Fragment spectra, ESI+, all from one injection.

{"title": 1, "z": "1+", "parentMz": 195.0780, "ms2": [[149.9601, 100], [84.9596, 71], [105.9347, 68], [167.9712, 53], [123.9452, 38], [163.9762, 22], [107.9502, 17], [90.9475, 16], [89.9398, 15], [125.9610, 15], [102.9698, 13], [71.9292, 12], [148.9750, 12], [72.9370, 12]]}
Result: Ion formula C9H16KO2+; adduct and structure open. This ion alone may not settle the call. Some main peaks are unassigned, so the spectrum may be mixed. Retention time: 11.0 min.

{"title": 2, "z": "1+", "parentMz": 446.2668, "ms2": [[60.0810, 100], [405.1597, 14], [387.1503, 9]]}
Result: Formula candidates: C22H41NO6P+ (34% of fragment height). Retention time: 13.3 min.

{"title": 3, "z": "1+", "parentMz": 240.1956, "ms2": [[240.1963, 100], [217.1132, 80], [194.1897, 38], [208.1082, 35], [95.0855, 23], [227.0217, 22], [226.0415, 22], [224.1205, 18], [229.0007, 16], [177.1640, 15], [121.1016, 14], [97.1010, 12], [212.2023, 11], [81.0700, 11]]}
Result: Ion formula probably C14H26NO2+. Retention time: 12.4 min.

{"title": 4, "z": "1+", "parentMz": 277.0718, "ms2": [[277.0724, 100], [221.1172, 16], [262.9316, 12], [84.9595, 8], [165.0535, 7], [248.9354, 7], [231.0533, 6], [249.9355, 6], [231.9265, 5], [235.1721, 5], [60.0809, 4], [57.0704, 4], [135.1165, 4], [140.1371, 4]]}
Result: Unassigned. Retention time: 13.0 min.

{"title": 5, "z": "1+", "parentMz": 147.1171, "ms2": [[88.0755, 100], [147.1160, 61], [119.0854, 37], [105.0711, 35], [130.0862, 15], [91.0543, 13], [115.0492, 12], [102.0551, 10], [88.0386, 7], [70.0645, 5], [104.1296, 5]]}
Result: Ion formula C11H15+; adduct and structure open. May be an in-source fragment. Retention time: 10.8 min.

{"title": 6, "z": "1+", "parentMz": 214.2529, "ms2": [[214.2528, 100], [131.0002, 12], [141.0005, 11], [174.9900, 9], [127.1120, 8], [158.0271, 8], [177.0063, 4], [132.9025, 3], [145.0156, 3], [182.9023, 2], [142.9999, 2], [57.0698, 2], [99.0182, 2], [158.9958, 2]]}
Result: Ion formula probably C14H32N+. Retention time: 12.6 min.

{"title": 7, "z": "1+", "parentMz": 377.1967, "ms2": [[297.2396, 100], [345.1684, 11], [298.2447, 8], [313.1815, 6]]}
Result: C16H34NaO6S+; most likely C16H34O6S as [M+Na]+. No structure assigned. Confidence 0.76. Retention time: 15.4 min.
Chance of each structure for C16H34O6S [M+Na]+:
  45% 2-(2-dodecoxyethoxy)ethyl hydrogen sulfate, CCCCCCCCCCCCOCCOCCOS(=O)(=O)O
  55% something else
Annotated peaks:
  297.2396 C16H34NaO3+ (SO3 lost)
  313.1815 C15H30NaO3S+ (CH2O2 + H2O lost)

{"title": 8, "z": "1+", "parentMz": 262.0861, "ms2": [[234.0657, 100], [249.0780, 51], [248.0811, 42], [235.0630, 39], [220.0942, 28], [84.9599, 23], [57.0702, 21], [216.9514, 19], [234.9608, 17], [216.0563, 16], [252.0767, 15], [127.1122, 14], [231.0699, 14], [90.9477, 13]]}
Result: Likely iron adduct ion: FeC10H22O4+. Confidence 0.79. Retention time: 12.3 min.

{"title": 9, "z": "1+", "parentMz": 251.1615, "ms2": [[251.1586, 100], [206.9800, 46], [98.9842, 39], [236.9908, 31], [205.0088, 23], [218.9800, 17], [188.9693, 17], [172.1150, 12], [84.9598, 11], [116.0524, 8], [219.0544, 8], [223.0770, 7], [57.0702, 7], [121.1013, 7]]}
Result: No confident match or formula. Retention time: 13.6 min.

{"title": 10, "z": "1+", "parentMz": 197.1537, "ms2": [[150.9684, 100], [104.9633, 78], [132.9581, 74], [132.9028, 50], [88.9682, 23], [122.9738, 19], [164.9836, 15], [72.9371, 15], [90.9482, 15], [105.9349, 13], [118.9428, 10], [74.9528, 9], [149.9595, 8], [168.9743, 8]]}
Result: Reads as inorganic or metal-containing ion. Confidence 0.80. Retention time: 12.9 min.

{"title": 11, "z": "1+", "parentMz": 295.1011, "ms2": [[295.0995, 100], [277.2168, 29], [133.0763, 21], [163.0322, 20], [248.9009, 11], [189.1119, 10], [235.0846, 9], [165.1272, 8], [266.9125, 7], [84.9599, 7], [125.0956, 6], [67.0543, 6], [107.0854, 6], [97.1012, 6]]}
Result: No confident match or formula. Retention time: 12.6 min.

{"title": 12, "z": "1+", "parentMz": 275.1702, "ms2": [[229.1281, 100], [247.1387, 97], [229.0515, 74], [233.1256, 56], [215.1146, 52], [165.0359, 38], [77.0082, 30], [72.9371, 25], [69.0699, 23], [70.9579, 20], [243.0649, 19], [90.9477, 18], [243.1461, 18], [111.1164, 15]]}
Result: Mass differences fit C2H4 to 247.1387, C2H6O to 229.1281. Retention time: 12.6 min.

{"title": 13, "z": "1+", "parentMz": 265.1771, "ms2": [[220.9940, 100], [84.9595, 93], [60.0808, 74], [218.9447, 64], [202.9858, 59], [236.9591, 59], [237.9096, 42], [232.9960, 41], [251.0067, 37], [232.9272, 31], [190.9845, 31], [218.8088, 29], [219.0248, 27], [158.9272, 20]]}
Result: Unknown. Retention time: 14.4 min.

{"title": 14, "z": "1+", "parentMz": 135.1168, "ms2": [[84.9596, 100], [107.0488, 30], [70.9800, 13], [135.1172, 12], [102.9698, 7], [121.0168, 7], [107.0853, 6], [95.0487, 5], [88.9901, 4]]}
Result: Ion formula C10H15+; adduct and structure open. A better scan would help confirm this. Some main peaks are unassigned, so the spectrum may be mixed. Retention time: 13.5 min.

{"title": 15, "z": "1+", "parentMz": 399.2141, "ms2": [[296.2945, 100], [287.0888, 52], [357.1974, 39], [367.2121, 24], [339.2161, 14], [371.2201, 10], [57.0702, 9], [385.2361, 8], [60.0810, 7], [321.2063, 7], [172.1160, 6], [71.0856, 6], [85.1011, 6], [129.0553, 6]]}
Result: Mass differences fit CO to 371.2201. Retention time: 15.5 min.

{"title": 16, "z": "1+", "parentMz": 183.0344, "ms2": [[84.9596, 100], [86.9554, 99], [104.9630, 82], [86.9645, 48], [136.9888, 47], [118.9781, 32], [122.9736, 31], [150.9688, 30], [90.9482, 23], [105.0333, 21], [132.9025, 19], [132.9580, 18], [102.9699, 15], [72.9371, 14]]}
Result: Reads as inorganic or metal-containing ion. Confidence 0.80. Retention time: 12.0 min.

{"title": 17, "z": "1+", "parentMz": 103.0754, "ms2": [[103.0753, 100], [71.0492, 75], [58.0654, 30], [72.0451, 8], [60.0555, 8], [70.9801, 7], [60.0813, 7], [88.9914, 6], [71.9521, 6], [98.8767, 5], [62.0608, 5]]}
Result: C5H11O2+; most likely C5H10O2 as [M+H]+. No structure assigned. A better scan would help confirm this. Confidence 0.90. Retention time: 15.3 min.
Chance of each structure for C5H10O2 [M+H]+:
  40% Methyl isobutyrate, COC(=O)C(C)C
  9% Methyl butyrate, CCCC(=O)OC
  51% something else
Annotated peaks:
  71.0492 C4H7O+ (CH4O lost)
  103.0753 C5H11O2+ precursor

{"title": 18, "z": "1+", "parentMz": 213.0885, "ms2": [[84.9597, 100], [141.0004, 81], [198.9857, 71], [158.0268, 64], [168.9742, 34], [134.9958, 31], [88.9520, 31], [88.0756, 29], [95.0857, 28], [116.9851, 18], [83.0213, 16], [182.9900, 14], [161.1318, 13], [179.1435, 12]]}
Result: No annotation. Retention time: 11.0 min.

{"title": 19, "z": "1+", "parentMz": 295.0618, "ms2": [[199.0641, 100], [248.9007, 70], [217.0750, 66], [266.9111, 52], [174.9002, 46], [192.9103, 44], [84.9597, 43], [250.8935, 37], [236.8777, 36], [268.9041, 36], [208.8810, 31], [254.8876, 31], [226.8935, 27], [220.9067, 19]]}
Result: Reads as inorganic or metal-containing ion. Confidence 0.80. Retention time: 11.6 min.

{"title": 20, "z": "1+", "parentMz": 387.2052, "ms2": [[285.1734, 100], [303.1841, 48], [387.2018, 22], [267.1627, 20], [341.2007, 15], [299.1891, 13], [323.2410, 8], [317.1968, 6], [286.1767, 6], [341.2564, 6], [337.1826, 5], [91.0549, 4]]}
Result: Formula candidates: C16H37O6P2+ (71% of fragment height). Retention time: 15.5 min.

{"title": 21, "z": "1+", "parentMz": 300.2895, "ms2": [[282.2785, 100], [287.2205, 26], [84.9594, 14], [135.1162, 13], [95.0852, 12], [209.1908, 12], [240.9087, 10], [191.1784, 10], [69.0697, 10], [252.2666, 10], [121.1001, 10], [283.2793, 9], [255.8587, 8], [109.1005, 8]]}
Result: C18H38NO2+; most likely C18H37NO2 as [M+H]+. No structure assigned. Confidence 0.75. Retention time: 14.0 min.
Annotated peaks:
  69.0697 C5H9+
  95.0852 C7H11+
  109.1005 C8H13+
  121.1001 C9H13+
  135.1162 C10H15+
  282.2785 C18H36NO+ (H2O lost)

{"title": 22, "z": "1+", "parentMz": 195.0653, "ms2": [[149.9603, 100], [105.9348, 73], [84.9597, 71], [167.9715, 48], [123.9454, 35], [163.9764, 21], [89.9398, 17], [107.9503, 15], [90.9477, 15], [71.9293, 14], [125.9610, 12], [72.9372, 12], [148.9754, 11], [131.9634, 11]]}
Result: Likely calcium adduct ion: CaC5H14N3ONa+. Confidence 0.53. Retention time: 11.3 min.

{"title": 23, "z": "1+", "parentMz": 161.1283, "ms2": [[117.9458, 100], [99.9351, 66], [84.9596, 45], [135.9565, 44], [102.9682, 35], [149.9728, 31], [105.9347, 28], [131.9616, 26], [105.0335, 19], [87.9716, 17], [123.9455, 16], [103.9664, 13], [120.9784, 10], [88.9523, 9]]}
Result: Ion formula probably C7H17N2O2+. Some main peaks are unassigned, so the spectrum may be mixed. Retention time: 11.0 min.

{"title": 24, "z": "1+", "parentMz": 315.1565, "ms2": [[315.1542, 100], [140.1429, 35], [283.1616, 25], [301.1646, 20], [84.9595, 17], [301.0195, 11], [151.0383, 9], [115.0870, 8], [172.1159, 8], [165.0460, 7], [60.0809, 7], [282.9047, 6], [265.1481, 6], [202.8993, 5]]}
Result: Unassigned. Retention time: 13.6 min.

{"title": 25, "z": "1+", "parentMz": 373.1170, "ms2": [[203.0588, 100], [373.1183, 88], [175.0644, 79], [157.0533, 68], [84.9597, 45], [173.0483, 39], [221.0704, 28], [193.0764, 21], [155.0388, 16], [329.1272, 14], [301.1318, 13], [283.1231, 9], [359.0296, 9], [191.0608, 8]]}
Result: Likely calcium adduct ion: CaC15H25O8+. Confidence 0.77. Retention time: 12.9 min.

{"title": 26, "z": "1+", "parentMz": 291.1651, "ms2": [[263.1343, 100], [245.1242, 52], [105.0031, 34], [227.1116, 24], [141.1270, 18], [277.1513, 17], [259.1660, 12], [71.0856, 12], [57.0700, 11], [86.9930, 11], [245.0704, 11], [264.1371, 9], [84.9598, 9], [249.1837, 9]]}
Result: Mass differences fit C2H4 to 263.1343, C2H6O to 245.1242. Retention time: 13.2 min.

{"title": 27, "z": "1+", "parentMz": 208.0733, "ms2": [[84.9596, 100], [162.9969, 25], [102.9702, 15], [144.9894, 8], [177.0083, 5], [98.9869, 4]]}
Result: Likely calcium adduct ion: CaC6H15N3ONa+. Confidence 0.56. Retention time: 10.7 min.

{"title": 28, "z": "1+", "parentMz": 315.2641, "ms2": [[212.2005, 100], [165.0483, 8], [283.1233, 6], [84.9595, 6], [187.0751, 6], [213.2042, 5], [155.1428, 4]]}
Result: Formula candidates: C17H35N2O3+ (44% of fragment height). If right, neutral C17H34N2O3, [M+H]+. Under C17H35N2O3+: main product ions: 212.2005 C13H26NO+, 155.1428 C10H19O+. Retention time: 11.9 min.

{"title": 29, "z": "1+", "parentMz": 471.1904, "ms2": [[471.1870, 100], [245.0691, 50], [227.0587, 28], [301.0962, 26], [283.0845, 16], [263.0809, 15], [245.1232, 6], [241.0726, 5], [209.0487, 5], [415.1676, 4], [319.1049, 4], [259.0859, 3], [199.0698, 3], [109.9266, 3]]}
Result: Formula candidates: C20H31N4O7S+ (87% of fragment height). Retention time: 12.0 min.

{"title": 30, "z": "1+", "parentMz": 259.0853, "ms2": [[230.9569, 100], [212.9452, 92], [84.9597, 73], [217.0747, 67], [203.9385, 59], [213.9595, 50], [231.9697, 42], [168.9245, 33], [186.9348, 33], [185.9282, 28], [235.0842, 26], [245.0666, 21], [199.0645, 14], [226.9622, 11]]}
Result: Mass differences fit C2H2O to 217.0747, C2H4O2 to 199.0645. Retention time: 11.8 min.

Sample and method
Species: Mus musculus
Instrument: Q Exactive HF
Sample: material: pancreatic islets
Study: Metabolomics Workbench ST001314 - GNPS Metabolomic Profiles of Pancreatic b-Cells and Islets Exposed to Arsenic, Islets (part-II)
